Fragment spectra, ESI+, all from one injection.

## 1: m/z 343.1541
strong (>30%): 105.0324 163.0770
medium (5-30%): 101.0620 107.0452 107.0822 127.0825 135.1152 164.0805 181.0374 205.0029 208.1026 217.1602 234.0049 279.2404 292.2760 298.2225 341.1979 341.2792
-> The ion is C20H23O5+. A better scan would help confirm this. Much of the strong signal is not assigned to this ion. RT 7.7 min.

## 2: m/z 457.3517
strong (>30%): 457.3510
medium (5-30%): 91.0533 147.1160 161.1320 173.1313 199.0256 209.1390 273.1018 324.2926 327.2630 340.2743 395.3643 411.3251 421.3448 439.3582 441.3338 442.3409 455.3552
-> Ion formula probably C24H50NaO6+. Another ion of the same compound would help confirm this. RT 7.5 min.

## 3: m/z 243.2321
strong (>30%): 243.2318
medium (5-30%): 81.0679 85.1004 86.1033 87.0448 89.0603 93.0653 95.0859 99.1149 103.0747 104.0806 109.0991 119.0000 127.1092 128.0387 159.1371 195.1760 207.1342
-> Likely formula C15H30O2 ([M+H]+, ion C15H31O2+). RT 7.4 min.

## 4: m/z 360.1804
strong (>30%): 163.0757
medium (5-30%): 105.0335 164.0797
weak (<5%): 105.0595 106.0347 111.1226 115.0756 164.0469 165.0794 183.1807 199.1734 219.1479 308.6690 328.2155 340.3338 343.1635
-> Tentatively Di(propylene glycol) dibenzoate, CC(COCC(C)OC(=O)c1ccccc1)OC(=O)c1ccccc1 (C20H22O5, [M+NH4]+). Class: Benzene and substituted derivatives. Estimated probability 0.60. RT 7.8 min.
Peak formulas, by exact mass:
  105.0335: C7H5O+
  115.0756: C6H11O2+
  163.0757: C10H11O2+
Possible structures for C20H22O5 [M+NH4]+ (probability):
  60% Di(propylene glycol) dibenzoate, CC(COCC(C)OC(=O)c1ccccc1)OC(=O)c1ccccc1
  14% 2-(2-benzoyloxypropoxy)propyl benzoate, CC(COC(=O)c1ccccc1)OCC(C)OC(=O)c1ccccc1
  6% 2-(1-benzoyloxypropan-2-yloxy)propyl benzoate, CC(COC(=O)c1ccccc1)OC(C)COC(=O)c1ccccc1
  4% 3-(3-benzoyloxypropoxy)propyl benzoate, O=C(OCCCOCCCOC(=O)c1ccccc1)c1ccccc1
  16% none of these

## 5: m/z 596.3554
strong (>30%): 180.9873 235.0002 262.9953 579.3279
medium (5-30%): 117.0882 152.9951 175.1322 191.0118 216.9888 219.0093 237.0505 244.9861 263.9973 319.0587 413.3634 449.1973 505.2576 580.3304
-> Ion formula probably C28H55NO10P+. Estimated probability 0.55. RT 7.6 min.
Peak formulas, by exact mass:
  152.9951: C3H6O5P+
  175.1322: C9H19O3+
  216.9888: C7H6O6P+
  219.0093: C10H6NO3P+•
  235.0002: C7H8O7P+
  244.9861: C8H6O7P+
  262.9953: C8H8O8P+
  413.3634: C25H49O4+
  579.3279: C28H52O10P+ (loss of NH3)

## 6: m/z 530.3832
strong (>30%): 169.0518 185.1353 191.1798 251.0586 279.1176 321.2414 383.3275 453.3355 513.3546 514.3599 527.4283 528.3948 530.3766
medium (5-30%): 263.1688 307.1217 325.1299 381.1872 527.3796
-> Ion formula probably C32H52NO5+. RT 7.7 min.

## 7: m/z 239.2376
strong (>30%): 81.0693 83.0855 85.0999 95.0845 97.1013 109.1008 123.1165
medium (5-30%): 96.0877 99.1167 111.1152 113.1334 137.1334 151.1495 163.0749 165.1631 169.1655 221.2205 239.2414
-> The ion is C16H31O+. Class: Fatty Acyls. Estimated probability 1.00. RT 7.7 min.
Peak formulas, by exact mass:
  81.0693: C6H9+
  83.0855: C6H11+
  97.1013: C7H13+
  99.1167: C7H15+
  109.1008: C8H13+
  113.1334: C8H17+
  123.1165: C9H15+
  137.1334: C10H17+
  165.1631: C12H21+ (loss of C4H10O)

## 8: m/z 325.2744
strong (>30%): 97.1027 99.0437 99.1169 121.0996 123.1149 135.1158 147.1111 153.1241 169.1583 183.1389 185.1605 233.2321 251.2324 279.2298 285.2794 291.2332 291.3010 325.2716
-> The ion is C20H37O3+. RT 7.6 min.

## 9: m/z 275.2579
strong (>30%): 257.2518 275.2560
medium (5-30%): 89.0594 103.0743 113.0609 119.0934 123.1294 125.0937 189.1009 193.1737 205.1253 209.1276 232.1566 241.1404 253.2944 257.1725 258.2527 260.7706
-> Ion formula probably C16H35O3+. A better scan would help confirm this. Much of the strong signal is not assigned to this ion. RT 7.8 min.

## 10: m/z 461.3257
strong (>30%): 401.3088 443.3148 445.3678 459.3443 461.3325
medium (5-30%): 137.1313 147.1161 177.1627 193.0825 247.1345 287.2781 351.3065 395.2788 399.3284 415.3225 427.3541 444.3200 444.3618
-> Ion formula probably C28H45O5+. RT 7.7 min.

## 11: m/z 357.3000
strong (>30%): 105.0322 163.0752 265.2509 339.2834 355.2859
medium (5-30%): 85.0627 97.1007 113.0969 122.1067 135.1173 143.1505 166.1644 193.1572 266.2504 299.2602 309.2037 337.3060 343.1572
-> The ion is C21H41O4+. RT 7.5 min.

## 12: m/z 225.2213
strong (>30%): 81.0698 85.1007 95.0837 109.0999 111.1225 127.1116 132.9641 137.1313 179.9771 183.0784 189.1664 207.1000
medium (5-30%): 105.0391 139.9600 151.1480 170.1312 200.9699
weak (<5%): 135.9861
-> The ion is C15H29O+. A better scan would help confirm this. RT 7.4 min.

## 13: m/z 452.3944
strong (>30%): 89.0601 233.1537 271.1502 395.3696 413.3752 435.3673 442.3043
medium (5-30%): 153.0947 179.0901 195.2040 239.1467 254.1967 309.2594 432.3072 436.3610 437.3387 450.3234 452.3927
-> Ion formula probably C24H54NO6+. A better scan would help confirm this. RT 7.5 min.

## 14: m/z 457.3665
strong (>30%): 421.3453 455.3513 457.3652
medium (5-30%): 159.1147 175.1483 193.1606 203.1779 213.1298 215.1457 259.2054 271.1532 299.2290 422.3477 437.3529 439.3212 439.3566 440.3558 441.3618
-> Ion formula probably C30H49O3+. RT 7.4 min.

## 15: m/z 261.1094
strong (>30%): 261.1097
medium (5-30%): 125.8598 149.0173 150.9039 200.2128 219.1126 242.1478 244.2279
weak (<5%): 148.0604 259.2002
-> Ion formula probably C13H18NaO4+. Another ion of the same compound would help confirm this. RT 7.5 min.

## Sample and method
Sample origin: Homo sapiens
MS platform: maXis
Study design: Skin and surface swab metabolomics of surfers sampled, covering body sites and the surfboard. The design compares body site and surfboard across volunteers.
Preparation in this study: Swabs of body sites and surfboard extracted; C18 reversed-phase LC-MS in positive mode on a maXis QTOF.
Material: skin swab: Eye
Method: C18 reversed phase, positive mode, maXis
Data set: Surferbiome Ireland
Keywords: surfer, american gut
